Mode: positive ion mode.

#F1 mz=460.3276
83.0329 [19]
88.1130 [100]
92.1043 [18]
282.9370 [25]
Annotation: Ion formula probably C24H46NO7+. The spectrum may be mixed. It comes off at 4.7 min. Energy setting: 30.

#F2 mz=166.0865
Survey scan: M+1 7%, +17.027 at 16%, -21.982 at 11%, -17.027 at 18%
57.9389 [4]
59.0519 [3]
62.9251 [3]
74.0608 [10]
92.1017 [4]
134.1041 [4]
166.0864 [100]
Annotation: Ion formula probably C9H12NO2+. It comes off at 4.8 min. Energy setting: 30.

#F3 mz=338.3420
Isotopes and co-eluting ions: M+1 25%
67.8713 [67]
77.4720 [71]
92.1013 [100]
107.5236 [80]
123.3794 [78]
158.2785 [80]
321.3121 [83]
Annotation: Composition C22H44NO+; not identified further. A better scan would help confirm this. Some main peaks are unassigned, so the spectrum may be mixed. It comes off at 4.8 min. Energy setting: 30.

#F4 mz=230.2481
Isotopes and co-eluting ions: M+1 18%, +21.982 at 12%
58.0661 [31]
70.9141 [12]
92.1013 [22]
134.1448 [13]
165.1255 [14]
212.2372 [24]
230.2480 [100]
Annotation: Composition C14H32NO+; not identified further. It comes off at 4.8 min. Energy setting: 30.

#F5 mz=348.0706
136.0620 [100]
142.9259 [12]
164.9297 [20]
218.0586 [14] <C8H13NO4P+>
253.1811 [13]
Annotation: Tentatively adenosine 5'-monophosphate, Nc1ncnc2c1ncn2C1OC(COP(=O)(O)O)C(O)C1O or a related isomer (C10H14N5O7P, [M+H]+). The spectrum may be mixed. It comes off at 5.0 min. Energy setting: 30.
Candidates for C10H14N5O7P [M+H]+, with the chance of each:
- 26% 2'-Adenylic acid, Nc1ncnc2c1ncn2C1OC(CO)C(O)C1OP(=O)(O)O
- 4% adenosine 5'-monophosphate, Nc1ncnc2c1ncn2C1OC(COP(=O)(O)O)C(O)C1O
- 3% 3'-AMP, Nc1ncnc2c1ncn2C1OC(CO)C(OP(=O)(O)O)C1O
- 67% none of these

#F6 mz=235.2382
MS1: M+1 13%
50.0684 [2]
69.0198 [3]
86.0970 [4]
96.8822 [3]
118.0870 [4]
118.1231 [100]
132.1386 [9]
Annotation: Possibly a dimer of the ion at 118.1231. Fragments with one fitting formula: 132.1386 C7H18NO+, 118.1231 C6H16NO+. It comes off at 5.0 min. Energy setting: 30.

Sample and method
Organism: Homo sapiens
Mass spectrometer: Thermo Q Exactive Orbitrap
Strain: A375
Method: positive ion mode, C18 reversed phase
Material: melanoma cells
Extract: methanol
Run details: chromatography: Reversed phase; Phenomenex Kinetex C18 (30 x 2.1mm,1.7 um)
Title: Ranolazine induced metabolic rewiring improves melanoma responses to targeted therapy and immunotherapy - lipidomics
